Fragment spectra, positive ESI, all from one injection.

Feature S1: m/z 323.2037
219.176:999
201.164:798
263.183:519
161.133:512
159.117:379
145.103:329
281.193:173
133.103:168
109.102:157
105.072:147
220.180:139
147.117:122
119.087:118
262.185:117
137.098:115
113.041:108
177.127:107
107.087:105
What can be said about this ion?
Losses from the precursor: C2H2O to 281.193, C2H4O2 to 263.183. Low-mass fragments fit 161.133 C12H17+, 159.117 C12H15+, 147.117 C11H15+, 133.103 C10H13+, 109.102 C8H13+. No formula scored well. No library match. Observed at 332 s.

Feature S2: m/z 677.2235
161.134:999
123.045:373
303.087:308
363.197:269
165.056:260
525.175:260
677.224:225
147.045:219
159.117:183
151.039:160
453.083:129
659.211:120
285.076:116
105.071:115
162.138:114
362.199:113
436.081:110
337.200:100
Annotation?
Low-mass fragments fit 161.134 C12H17+, 123.045 C7H7O2+, 105.071 C8H9+. Candidate ion formulas, none certain: C31H37N2O15+, score 0.20. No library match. Observed at 334 s.

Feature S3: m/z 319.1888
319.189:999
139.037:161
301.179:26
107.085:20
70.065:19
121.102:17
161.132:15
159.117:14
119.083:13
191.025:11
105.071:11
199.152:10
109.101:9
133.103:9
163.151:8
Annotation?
Losses from the precursor: H2O to 301.179. Low-mass fragments fit 121.102 C9H13+, 109.101 C8H13+, 107.085 C8H11+, 105.071 C8H9+, 70.065 C4H8N+. No formula scored well. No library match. Observed at 345 s.

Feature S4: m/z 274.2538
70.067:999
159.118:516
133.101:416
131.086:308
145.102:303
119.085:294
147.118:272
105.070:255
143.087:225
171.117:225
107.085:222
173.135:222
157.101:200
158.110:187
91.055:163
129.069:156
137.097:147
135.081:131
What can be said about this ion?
Fragment formulas: 159.118 C12H15+, 147.118 C11H15+, 145.102 C11H13+, 133.101 C10H13+, 131.086 C10H11+, 119.085 C9H11+. Best ion formula, uncertain: C19H32N+. Observed at 362 s.

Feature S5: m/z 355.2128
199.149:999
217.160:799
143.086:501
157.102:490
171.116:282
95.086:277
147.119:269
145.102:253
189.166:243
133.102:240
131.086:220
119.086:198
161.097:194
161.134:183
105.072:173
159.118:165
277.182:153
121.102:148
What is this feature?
Peaks explained: 217.160 C15H21O+, 143.086 C11H11+. C19H31O6+; most likely C19H30O6 as [M+H]+. No structure assigned. Observed at 363 s.

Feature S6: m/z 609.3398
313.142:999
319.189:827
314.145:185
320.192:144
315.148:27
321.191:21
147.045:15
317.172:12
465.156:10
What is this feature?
Candidate ion formulas, none certain: C31H49N2O10+, score 0.15. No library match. Observed at 366 s.

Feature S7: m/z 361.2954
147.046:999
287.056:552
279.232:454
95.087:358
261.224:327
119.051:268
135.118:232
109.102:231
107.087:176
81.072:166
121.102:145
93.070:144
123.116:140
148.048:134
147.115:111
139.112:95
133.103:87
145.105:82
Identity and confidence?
Low-mass fragments fit 135.118 C10H15+, 121.102 C9H13+, 109.102 C8H13+, 107.087 C8H11+, 93.070 C7H9+. No formula scored well. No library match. Observed at 370 s.

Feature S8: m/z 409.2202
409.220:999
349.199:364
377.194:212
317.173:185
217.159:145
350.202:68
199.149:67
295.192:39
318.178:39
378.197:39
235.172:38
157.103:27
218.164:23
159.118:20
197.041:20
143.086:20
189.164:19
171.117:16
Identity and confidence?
Losses from the precursor: CH4O to 377.194, C2H4O2 to 349.199. Low-mass fragments fit 159.118 C12H15+, 143.086 C11H11+. No formula scored well. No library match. Observed at 379 s.

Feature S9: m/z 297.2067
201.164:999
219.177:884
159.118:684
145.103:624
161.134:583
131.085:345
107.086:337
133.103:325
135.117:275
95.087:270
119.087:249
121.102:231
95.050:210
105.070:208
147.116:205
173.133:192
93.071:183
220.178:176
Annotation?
Fragments: 219.177 C15H23O+, 161.134 C12H17+, 159.118 C12H15+, 145.103 C11H13+. The ion is C17H29O4+. Observed at 381 s.

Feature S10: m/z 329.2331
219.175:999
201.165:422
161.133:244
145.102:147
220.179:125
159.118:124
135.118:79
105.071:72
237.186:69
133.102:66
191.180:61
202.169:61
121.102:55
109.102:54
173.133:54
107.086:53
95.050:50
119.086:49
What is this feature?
Fragments: 219.175 C15H23O+, 201.165 C15H21+. C18H33O5+; most likely C18H32O5 as [M+H]+. No structure assigned. Observed at 383 s.

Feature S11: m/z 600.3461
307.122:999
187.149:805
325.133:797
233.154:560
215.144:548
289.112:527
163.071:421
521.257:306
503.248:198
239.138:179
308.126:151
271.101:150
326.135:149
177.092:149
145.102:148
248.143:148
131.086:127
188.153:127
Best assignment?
Low-mass fragments fit 145.102 C11H13+, 131.086 C10H11+. No formula scored well. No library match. Observed at 391 s.

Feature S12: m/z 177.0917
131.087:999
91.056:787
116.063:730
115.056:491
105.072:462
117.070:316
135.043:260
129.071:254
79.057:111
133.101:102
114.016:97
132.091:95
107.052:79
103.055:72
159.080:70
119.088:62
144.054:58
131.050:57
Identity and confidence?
Losses from the precursor: CH2O2 to 131.087, C2H4O2 to 117.070. Best ion formula, uncertain: C11H13O2+. The call may need more than this one scan. Observed at 391 s.

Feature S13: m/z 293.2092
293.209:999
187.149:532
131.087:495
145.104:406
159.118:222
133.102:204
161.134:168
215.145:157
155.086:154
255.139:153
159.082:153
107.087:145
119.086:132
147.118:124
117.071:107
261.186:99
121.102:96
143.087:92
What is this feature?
No formula scored well. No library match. Observed at 397 s.

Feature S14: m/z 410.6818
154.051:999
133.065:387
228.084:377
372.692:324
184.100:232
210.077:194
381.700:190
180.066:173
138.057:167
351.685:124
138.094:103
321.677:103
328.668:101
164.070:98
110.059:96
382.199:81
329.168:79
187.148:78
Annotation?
Low-mass fragments fit 154.051 C7H8NO3+. No formula scored well. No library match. Observed at 398 s.

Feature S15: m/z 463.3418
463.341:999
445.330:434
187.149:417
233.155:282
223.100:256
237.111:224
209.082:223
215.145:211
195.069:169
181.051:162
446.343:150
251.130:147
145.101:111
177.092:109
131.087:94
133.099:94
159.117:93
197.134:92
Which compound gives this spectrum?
Low-mass fragments fit 145.101 C11H13+, 131.087 C10H11+. Candidate ion formulas, none certain: C26H48NaO5+, score 0.21. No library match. Observed at 406 s.

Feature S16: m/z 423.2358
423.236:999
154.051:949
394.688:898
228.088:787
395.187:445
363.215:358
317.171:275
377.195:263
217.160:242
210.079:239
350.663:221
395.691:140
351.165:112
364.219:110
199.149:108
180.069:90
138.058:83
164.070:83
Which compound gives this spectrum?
Losses from the precursor: C2H6O to 377.195, C2H4O2 to 363.215. Low-mass fragments fit 154.051 C7H8NO3+. No formula scored well. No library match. Observed at 407 s.

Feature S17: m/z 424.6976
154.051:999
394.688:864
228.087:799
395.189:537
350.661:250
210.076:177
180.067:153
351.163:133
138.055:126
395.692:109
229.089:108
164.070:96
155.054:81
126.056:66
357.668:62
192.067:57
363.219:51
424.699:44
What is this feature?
Losses from the precursor: CH2O to 394.688. Low-mass fragments fit 154.051 C7H8NO3+, 126.056 C6H8NO2+. No formula scored well. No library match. Observed at 408 s.

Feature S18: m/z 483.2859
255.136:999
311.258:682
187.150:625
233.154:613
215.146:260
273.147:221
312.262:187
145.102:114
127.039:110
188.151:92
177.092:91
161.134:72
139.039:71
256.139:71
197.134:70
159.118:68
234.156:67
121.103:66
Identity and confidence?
Low-mass fragments fit 161.134 C12H17+, 159.118 C12H15+, 145.102 C11H13+. No formula scored well. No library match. Observed at 411 s.

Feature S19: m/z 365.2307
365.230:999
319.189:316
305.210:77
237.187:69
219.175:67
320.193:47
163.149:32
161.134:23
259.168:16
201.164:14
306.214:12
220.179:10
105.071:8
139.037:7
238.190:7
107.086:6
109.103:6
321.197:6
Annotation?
Losses from the precursor: C2H6O to 319.189, C2H4O2 to 305.210. Low-mass fragments fit 163.149 C12H19+, 161.134 C12H17+. Candidate ion formulas, none certain: C19H34NaO5+, score 0.11. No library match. Observed at 412 s.

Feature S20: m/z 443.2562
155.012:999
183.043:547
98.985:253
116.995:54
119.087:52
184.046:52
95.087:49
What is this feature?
Best ion formula, uncertain: C23H40O6P+. Another ion of the same compound would help confirm this. Observed at 427 s.

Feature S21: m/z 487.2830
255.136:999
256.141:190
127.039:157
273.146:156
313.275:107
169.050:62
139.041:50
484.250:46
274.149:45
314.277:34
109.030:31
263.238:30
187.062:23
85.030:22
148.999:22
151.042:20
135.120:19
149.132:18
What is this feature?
Assigned ions: 255.136 C15H20NaO2+, 127.039 C6H7O3+. Best ion formula, uncertain: C30H40NaO4+. Observed at 428 s.

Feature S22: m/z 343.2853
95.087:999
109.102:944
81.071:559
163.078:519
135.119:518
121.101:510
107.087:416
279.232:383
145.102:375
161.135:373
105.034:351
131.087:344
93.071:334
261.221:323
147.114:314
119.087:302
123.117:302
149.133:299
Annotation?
Assigned ions: 121.101 C9H13+, 109.102 C8H13+, 107.087 C8H11+, 95.087 C7H11+. C20H39O4+; most likely C20H38O4 as [M+H]+. No structure assigned. Likely class: Fatty Acyls. Observed at 438 s.

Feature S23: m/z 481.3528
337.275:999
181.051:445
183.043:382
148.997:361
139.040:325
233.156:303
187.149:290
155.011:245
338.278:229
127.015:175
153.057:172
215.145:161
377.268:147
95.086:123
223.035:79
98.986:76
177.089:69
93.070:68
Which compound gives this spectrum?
Low-mass fragments fit 95.086 C7H11+, 93.070 C7H9+. No formula scored well. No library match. Observed at 449 s.

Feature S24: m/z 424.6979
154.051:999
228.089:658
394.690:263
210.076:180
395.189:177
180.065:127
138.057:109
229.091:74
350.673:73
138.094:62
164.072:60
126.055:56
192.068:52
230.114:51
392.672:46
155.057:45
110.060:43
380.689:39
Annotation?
Losses from the precursor: CH2O to 394.690. Low-mass fragments fit 154.051 C7H8NO3+. No formula scored well. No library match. Observed at 451 s.

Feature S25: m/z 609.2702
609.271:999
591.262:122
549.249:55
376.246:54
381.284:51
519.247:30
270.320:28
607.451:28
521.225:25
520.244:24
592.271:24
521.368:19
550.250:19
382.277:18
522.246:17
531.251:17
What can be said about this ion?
Losses from the precursor: H2O to 591.262, C2H4O2 to 549.249. No formula scored well. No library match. Observed at 478 s.

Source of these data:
Source given for the study: food metagenome
Mass spectrometer: maXis
Material: food
Extract: ethanol-water
Method: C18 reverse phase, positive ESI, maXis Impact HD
Dataset: GFOP - Food - Plate1-26;28
